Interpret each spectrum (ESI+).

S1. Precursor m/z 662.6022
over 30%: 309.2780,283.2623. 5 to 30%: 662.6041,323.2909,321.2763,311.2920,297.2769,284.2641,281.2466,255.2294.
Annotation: Ranked ion formulas (unconfirmed): C42H80NO4+ (88% of fragment height). Retention time: 11.9 min.

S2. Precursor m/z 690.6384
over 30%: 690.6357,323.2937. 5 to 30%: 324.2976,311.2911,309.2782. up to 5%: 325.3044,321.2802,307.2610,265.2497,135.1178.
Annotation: Best ion formula, uncertain: C44H84NO4+. Retention time: 12.3 min.
Candidates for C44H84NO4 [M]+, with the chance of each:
  dimethyl-bis(2-octadec-9-enoyloxypropyl)azanium, CCCCCCCCC=CCCCCCCCC(=O)OC(C)C[N+](C)(C)CC(C)OC(=O)CCCCCCCC=CCCCCCCCC: 0.15
  dimethyl-bis[3-[(Z)-octadec-9-enoyl]oxypropyl]azanium, CCCCCCCCC=CCCCCCCCC(=O)OCCC[N+](C)(C)CCCOC(=O)CCCCCCCC=CCCCCCCCC: 0.14
  none of these: 0.71
Annotated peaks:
  309.2782 C20H37O2+
  311.2911 C20H39O2+
  323.2937 C21H39O2+
  690.6357 C44H84NO4+ (precursor)

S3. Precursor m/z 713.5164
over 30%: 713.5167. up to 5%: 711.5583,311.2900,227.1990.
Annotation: Composition C38H74NaO10+; not identified further. This ion alone may not settle the call. Retention time: 12.2 min.

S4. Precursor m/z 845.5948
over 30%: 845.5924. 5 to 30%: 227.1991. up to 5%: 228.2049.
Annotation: Tentatively CCCCCCCCCCCC(=O)OCCOCCOCCOCCOCCOCCOCCOCCOCCOCCOC(=O)CCCCCCCCCCC or a related isomer (C44H86O13, [M+Na]+). This ion alone may not settle the call. Retention time: 12.1 min.
Annotated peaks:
  227.1991 C14H27O2+
  845.5924 C44H86NaO13+ (precursor)

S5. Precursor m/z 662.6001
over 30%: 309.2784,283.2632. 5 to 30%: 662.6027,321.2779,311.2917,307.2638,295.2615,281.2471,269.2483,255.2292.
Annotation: Best ion formula, uncertain: C42H80NO4+. This scan alone may not settle the call. Retention time: 11.9 min.
Candidates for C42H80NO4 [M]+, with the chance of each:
  dimethyl-bis[2-[(Z)-octadec-9-enoyl]oxyethyl]azanium, CCCCCCCCC=CCCCCCCCC(=O)OCC[N+](C)(C)CCOC(=O)CCCCCCCC=CCCCCCCCC: 0.36
  none of these: 0.64
Annotated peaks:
  255.2292 C16H31O2+
  269.2483 C17H33O2+
  281.2471 C18H33O2+
  283.2632 C18H35O2+
  295.2615 C19H35O2+
  307.2638 C20H35O2+
  309.2784 C20H37O2+
  311.2917 C20H39O2+
  321.2779 C21H37O2+
  662.6027 C42H80NO4+ (precursor)

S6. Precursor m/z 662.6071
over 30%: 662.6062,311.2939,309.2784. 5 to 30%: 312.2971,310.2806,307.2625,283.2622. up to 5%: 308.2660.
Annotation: Tentatively dimethyl-bis[2-[(Z)-octadec-9-enoyl]oxyethyl]azanium, CCCCCCCCC=CCCCCCCCC(=O)OCC[N+](C)(C)CCOC(=O)CCCCCCCC=CCCCCCCCC or a related isomer (C42H80NO4, [M]+). Retention time: 12.1 min.
Candidates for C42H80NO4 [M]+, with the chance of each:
  dimethyl-bis[2-[(Z)-octadec-9-enoyl]oxyethyl]azanium, CCCCCCCCC=CCCCCCCCC(=O)OCC[N+](C)(C)CCOC(=O)CCCCCCCC=CCCCCCCCC: 0.69
  none of these: 0.31
Annotated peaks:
  283.2622 C18H35O2+
  307.2625 C20H35O2+
  309.2784 C20H37O2+
  311.2939 C20H39O2+
  662.6062 C42H80NO4+ (precursor)

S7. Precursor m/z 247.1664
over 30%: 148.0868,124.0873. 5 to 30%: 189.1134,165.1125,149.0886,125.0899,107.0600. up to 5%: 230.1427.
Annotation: Best ion formula, uncertain: C12H19N6+. Retention time: 14.3 min.
Annotated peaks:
  107.0600 C6H7N2+
  124.0873 C6H10N3+
  148.0868 C8H10N3+
  165.1125 C8H13N4+
  189.1134 C10H13N4+

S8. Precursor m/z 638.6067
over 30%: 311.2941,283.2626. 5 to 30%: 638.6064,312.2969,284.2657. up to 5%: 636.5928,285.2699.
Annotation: Best ion formula, uncertain: C40H80NO4+. Retention time: 12.4 min.
Annotated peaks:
  283.2626 C18H35O2+
  311.2941 C20H39O2+
  638.6064 C40H80NO4+ (precursor)

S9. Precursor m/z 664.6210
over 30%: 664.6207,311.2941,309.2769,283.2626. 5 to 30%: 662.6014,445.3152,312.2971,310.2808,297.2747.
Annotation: Likely formula C42H82NO4 ([M]+, ion C42H82NO4+). This scan alone may not settle the call. Retention time: 12.5 min.
Candidates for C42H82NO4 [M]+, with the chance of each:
  CCCCCCCCC=CCCCCCCCC(=O)OCC[N+](C)(C)CCOC(=O)CCCCCCCCCCCCCCCCC (in silico): 0.10
  none of these: 0.90
Annotated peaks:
  283.2626 C18H35O2+
  309.2769 C20H37O2+
  311.2941 C20H39O2+
  664.6207 C42H82NO4+ (precursor)

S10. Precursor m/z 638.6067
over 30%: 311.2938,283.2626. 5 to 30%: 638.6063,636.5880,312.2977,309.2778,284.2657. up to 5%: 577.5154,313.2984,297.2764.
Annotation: Best ion formula, uncertain: C40H80NO4+. Retention time: 12.4 min.
Annotated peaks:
  283.2626 C18H35O2+
  309.2778 C20H37O2+
  311.2938 C20H39O2+
  638.6063 C40H80NO4+ (precursor)

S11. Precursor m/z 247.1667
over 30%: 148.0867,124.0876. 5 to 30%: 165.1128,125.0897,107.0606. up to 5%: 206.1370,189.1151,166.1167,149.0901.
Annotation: Best ion formula, uncertain: C12H19N6+. Retention time: 14.2 min.
Annotated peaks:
  107.0606 C6H7N2+
  124.0876 C6H10N3+
  148.0867 C8H10N3+
  165.1128 C8H13N4+
  189.1151 C10H13N4+

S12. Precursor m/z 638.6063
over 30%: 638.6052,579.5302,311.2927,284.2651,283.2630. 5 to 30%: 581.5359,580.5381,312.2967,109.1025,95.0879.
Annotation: Best ion formula, uncertain: C40H80NO4+. Retention time: 13.4 min.
Annotated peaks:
  109.1025 C8H13+
  283.2630 C18H35O2+
  311.2927 C20H39O2+
  579.5302 C37H71O4+
  638.6052 C40H80NO4+ (precursor)

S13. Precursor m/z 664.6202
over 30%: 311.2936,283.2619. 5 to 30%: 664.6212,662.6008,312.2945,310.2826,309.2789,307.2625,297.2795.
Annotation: Likely formula C42H82NO4 ([M]+, ion C42H82NO4+). Retention time: 12.5 min.
Candidates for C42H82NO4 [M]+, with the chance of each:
  CCCCCCCCC=CCCCCCCCC(=O)OCC[N+](C)(C)CCOC(=O)CCCCCCCCCCCCCCCCC (in silico): 0.16
  none of these: 0.84
Annotated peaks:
  283.2619 C18H35O2+
  297.2795 C19H37O2+
  307.2625 C20H35O2+
  309.2789 C20H37O2+
  311.2936 C20H39O2+
  664.6212 C42H82NO4+ (precursor)

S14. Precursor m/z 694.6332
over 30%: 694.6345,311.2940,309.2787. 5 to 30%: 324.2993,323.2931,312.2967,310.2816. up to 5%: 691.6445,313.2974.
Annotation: Best ion formula, uncertain: C43H84NO5+. Retention time: 12.6 min.
Candidates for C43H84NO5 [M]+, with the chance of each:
  CCCCCCCCC=CCCCCCCCC(=O)OCC[N+](C)(CCO)CCOC(=O)CCCCCCCCCCCCCCCCC: 0.48
  none of these: 0.52
Annotated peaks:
  309.2787 C20H37O2+
  311.2940 C20H39O2+
  323.2931 C21H39O2+
  694.6345 C43H84NO5+ (precursor)

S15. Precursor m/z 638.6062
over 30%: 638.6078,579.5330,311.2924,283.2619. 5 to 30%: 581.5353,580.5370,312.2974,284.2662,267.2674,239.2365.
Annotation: Best ion formula, uncertain: C40H80NO4+. Retention time: 13.5 min.
Annotated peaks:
  239.2365 C16H31O+
  267.2674 C18H35O+
  283.2619 C18H35O2+
  311.2924 C20H39O2+
  579.5330 C37H71O4+
  638.6078 C40H80NO4+ (precursor)

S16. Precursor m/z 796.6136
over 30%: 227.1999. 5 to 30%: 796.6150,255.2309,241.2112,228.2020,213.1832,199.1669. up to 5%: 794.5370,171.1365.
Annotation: Tentatively CCCCCCCCCCCC(=O)OCCOCCOCCOCCOCCOCCOCCOCCOCCOC(=O)CCCCCCCCCCC or a related isomer (C42H82O12, [M+NH4]+). Retention time: 12.2 min.
Candidates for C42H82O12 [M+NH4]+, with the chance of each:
  CCCCCCCCCCCC(=O)OCCOCCOCCOCCOCCOCCOCCOCCOCCOC(=O)CCCCCCCCCCC: 0.58
  CCCCCCCCCCCCCC(=O)OCCOCCOCCOCCOCCOCCOCCOCCOCCOC(=O)CCCCCCCCC (in silico): 0.03
  none of these: 0.39
Annotated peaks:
  171.1365 C10H19O2+
  199.1669 C12H23O2+
  213.1832 C13H25O2+
  227.1999 C14H27O2+
  255.2309 C16H31O2+
  796.6150 C42H86NO12+ (precursor)

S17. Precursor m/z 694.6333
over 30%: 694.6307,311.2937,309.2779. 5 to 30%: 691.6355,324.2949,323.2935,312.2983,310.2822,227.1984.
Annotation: Best ion formula, uncertain: C43H84NO5+. Retention time: 12.7 min.
Annotated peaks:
  227.1984 C14H27O2+
  309.2779 C20H37O2+
  311.2937 C20H39O2+
  323.2935 C21H39O2+
  694.6307 C43H84NO5+ (precursor)

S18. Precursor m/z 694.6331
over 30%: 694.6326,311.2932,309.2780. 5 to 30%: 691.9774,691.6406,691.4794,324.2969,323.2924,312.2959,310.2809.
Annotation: Best ion formula, uncertain: C43H84NO5+. Retention time: 12.4 min.
Candidates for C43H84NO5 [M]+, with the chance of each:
  CCCCCCCCC=CCCCCCCCC(=O)OCC[N+](C)(CCO)CCOC(=O)CCCCCCCCCCCCCCCCC: 0.48
  none of these: 0.52
Annotated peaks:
  309.2780 C20H37O2+
  311.2932 C20H39O2+
  323.2924 C21H39O2+
  694.6326 C43H84NO5+ (precursor)

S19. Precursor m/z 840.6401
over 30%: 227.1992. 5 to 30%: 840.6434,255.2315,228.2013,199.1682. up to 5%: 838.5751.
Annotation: Tentatively CCCCCCCCCCCC(=O)OCCOCCOCCOCCOCCOCCOCCOCCOCCOCCOC(=O)CCCCCCCCCCC or a related isomer (C44H86O13, [M+NH4]+). Retention time: 12.1 min.
Candidates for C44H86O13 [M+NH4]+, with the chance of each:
  CCCCCCCCCCCC(=O)OCCOCCOCCOCCOCCOCCOCCOCCOCCOCCOC(=O)CCCCCCCCCCC: 0.39
  CCCCCCCCCCCCCC(=O)OCCOCCOCCOCCOCCOCCOCCOCCOCCOCCOC(=O)CCCCCCCCC (in silico): 0.07
  none of these: 0.54
Annotated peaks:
  199.1682 C12H23O2+
  227.1992 C14H27O2+
  255.2315 C16H31O2+
  840.6434 C44H90NO13+ (precursor)

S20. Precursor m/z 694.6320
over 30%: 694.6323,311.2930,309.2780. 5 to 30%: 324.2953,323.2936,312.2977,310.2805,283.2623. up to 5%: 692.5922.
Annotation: Best ion formula, uncertain: C43H84NO5+. Retention time: 12.6 min.
Candidates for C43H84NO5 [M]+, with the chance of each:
  CCCCCCCCC=CCCCCCCCC(=O)OCC[N+](C)(CCO)CCOC(=O)CCCCCCCCCCCCCCCCC: 0.48
  none of these: 0.52
Annotated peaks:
  283.2623 C18H35O2+
  309.2780 C20H37O2+
  311.2930 C20H39O2+
  323.2936 C21H39O2+
  694.6323 C43H84NO5+ (precursor)

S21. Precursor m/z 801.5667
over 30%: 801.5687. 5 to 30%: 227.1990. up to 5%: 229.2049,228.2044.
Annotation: Tentatively CCCCCCCCCCCC(=O)OCCOCCOCCOCCOCCOCCOCCOCCOCCOC(=O)CCCCCCCCCCC or a related isomer (C42H82O12, [M+Na]+). This ion alone may not settle the call. Retention time: 12.1 min.
Annotated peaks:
  227.1990 C14H27O2+
  801.5687 C42H82NaO12+ (precursor)

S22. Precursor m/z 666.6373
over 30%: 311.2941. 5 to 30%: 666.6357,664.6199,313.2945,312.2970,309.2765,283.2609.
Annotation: Best ion formula, uncertain: C42H84NO4+. Retention time: 15.5 min.
Candidates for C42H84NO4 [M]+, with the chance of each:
  dimethylbis[2-(octadecanoyloxy)ethyl]azanium, CCCCCCCCCCCCCCCCCC(=O)OCC[N+](C)(C)CCOC(=O)CCCCCCCCCCCCCCCCC: 0.30
  none of these: 0.70
Annotated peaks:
  283.2609 C18H35O2+
  309.2765 C20H37O2+
  311.2941 C20H39O2+
  666.6357 C42H84NO4+ (precursor)

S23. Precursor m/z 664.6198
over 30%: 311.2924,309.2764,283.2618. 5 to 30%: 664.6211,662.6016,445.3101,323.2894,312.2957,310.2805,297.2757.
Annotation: Likely formula C42H82NO4 ([M]+, ion C42H82NO4+). Retention time: 12.5 min.
Candidates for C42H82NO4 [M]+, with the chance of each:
  CCCCCCCCC=CCCCCCCCC(=O)OCC[N+](C)(C)CCOC(=O)CCCCCCCCCCCCCCCCC (in silico): 0.16
  none of these: 0.84
Annotated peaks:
  283.2618 C18H35O2+
  297.2757 C19H37O2+
  309.2764 C20H37O2+
  311.2924 C20H39O2+
  664.6211 C42H82NO4+ (precursor)

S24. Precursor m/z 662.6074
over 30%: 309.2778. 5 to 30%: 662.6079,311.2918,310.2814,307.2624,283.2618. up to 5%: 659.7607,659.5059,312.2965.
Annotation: Tentatively dimethyl-bis[2-[(Z)-octadec-9-enoyl]oxyethyl]azanium, CCCCCCCCC=CCCCCCCCC(=O)OCC[N+](C)(C)CCOC(=O)CCCCCCCC=CCCCCCCCC or a related isomer (C42H80NO4, [M]+). Retention time: 12.1 min.
Candidates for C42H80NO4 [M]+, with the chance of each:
  dimethyl-bis[2-[(Z)-octadec-9-enoyl]oxyethyl]azanium, CCCCCCCCC=CCCCCCCCC(=O)OCC[N+](C)(C)CCOC(=O)CCCCCCCC=CCCCCCCCC: 0.69
  none of these: 0.31
Annotated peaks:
  283.2618 C18H35O2+
  307.2624 C20H35O2+
  309.2778 C20H37O2+
  311.2918 C20H39O2+
  662.6079 C42H80NO4+ (precursor)

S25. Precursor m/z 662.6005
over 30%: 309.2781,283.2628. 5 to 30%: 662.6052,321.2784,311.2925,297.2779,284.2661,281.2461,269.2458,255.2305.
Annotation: Best ion formula, uncertain: C42H80NO4+. This scan alone may not settle the call. Retention time: 11.9 min.
Candidates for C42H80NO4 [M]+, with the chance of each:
  dimethyl-bis[2-[(Z)-octadec-9-enoyl]oxyethyl]azanium, CCCCCCCCC=CCCCCCCCC(=O)OCC[N+](C)(C)CCOC(=O)CCCCCCCC=CCCCCCCCC: 0.42
  none of these: 0.58
Annotated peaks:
  255.2305 C16H31O2+
  269.2458 C17H33O2+
  281.2461 C18H33O2+
  283.2628 C18H35O2+
  297.2779 C19H37O2+
  309.2781 C20H37O2+
  311.2925 C20H39O2+
  321.2784 C21H37O2+
  662.6052 C42H80NO4+ (precursor)

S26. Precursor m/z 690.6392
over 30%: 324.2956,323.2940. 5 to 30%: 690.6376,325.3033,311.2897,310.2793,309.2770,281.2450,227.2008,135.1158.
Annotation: Best ion formula, uncertain: C44H84NO4+. Retention time: 12.3 min.
Candidates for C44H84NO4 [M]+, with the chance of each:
  dimethyl-bis(2-octadec-9-enoyloxypropyl)azanium, CCCCCCCCC=CCCCCCCCC(=O)OC(C)C[N+](C)(C)CC(C)OC(=O)CCCCCCCC=CCCCCCCCC: 0.15
  dimethyl-bis[3-[(Z)-octadec-9-enoyl]oxypropyl]azanium, CCCCCCCCC=CCCCCCCCC(=O)OCCC[N+](C)(C)CCCOC(=O)CCCCCCCC=CCCCCCCCC: 0.14
  none of these: 0.71
Annotated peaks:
  135.1158 C10H15+
  227.2008 C14H27O2+
  281.2450 C18H33O2+
  309.2770 C20H37O2+
  323.2940 C21H39O2+
  690.6376 C44H84NO4+ (precursor)

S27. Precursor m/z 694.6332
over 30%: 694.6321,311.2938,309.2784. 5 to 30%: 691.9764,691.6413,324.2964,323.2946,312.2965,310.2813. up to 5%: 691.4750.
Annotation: Best ion formula, uncertain: C43H84NO5+. Retention time: 12.4 min.
Candidates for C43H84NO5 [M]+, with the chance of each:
  CCCCCCCCC=CCCCCCCCC(=O)OCC[N+](C)(CCO)CCOC(=O)CCCCCCCCCCCCCCCCC: 0.48
  none of these: 0.52
Annotated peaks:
  309.2784 C20H37O2+
  311.2938 C20H39O2+
  323.2946 C21H39O2+
  694.6321 C43H84NO5+ (precursor)

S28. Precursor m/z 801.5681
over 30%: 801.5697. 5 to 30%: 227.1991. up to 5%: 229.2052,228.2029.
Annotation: Tentatively CCCCCCCCCCCC(=O)OCCOCCOCCOCCOCCOCCOCCOCCOCCOC(=O)CCCCCCCCCCC or a related isomer (C42H82O12, [M+Na]+). This ion alone may not settle the call. Retention time: 12.1 min.
Annotated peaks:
  227.1991 C14H27O2+
  801.5697 C42H82NaO12+ (precursor)

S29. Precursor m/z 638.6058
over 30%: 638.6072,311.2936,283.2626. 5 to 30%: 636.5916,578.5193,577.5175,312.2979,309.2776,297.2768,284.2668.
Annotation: Best ion formula, uncertain: C40H80NO4+. This scan alone may not settle the call. Retention time: 12.3 min.
Annotated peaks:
  283.2626 C18H35O2+
  297.2768 C19H37O2+
  309.2776 C20H37O2+
  311.2936 C20H39O2+
  638.6072 C40H80NO4+ (precursor)

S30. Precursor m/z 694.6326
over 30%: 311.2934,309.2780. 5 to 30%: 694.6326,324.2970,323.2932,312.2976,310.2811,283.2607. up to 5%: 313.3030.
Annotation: Best ion formula, uncertain: C43H84NO5+. Retention time: 12.6 min.
Candidates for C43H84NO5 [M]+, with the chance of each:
  CCCCCCCCC=CCCCCCCCC(=O)OCC[N+](C)(CCO)CCOC(=O)CCCCCCCCCCCCCCCCC: 0.48
  none of these: 0.52
Annotated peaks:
  283.2607 C18H35O2+
  309.2780 C20H37O2+
  311.2934 C20H39O2+
  323.2932 C21H39O2+
  694.6326 C43H84NO5+ (precursor)

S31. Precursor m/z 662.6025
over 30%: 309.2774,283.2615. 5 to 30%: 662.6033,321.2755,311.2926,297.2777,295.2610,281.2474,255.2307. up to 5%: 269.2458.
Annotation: Tentatively dimethyl-bis[2-[(Z)-octadec-9-enoyl]oxyethyl]azanium, CCCCCCCCC=CCCCCCCCC(=O)OCC[N+](C)(C)CCOC(=O)CCCCCCCC=CCCCCCCCC or a related isomer (C42H80NO4, [M]+). This scan alone may not settle the call. Retention time: 11.8 min.
Candidates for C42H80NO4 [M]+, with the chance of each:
  dimethyl-bis[2-[(Z)-octadec-9-enoyl]oxyethyl]azanium, CCCCCCCCC=CCCCCCCCC(=O)OCC[N+](C)(C)CCOC(=O)CCCCCCCC=CCCCCCCCC: 0.56
  none of these: 0.44
Annotated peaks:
  255.2307 C16H31O2+
  269.2458 C17H33O2+
  281.2474 C18H33O2+
  283.2615 C18H35O2+
  295.2610 C19H35O2+
  297.2777 C19H37O2+
  309.2774 C20H37O2+
  311.2926 C20H39O2+
  321.2755 C21H37O2+
  662.6033 C42H80NO4+ (precursor)

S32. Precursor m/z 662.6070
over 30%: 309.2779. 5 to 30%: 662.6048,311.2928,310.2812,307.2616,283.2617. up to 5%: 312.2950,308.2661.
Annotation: Tentatively dimethyl-bis[2-[(Z)-octadec-9-enoyl]oxyethyl]azanium, CCCCCCCCC=CCCCCCCCC(=O)OCC[N+](C)(C)CCOC(=O)CCCCCCCC=CCCCCCCCC or a related isomer (C42H80NO4, [M]+). Likely class: Fatty Acyls. Retention time: 12.1 min.
Candidates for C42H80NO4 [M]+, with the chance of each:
  dimethyl-bis[2-[(Z)-octadec-9-enoyl]oxyethyl]azanium, CCCCCCCCC=CCCCCCCCC(=O)OCC[N+](C)(C)CCOC(=O)CCCCCCCC=CCCCCCCCC: 0.69
  none of these: 0.31
Annotated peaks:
  283.2617 C18H35O2+
  307.2616 C20H35O2+
  309.2779 C20H37O2+
  311.2928 C20H39O2+
  662.6048 C42H80NO4+ (precursor)

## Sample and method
Species named by the depositors: Homo sapiens
Acquired on: maXis
Health: no asthma
Material: child mattress dust
Data set: Mattress Dust
Keywords: asthma
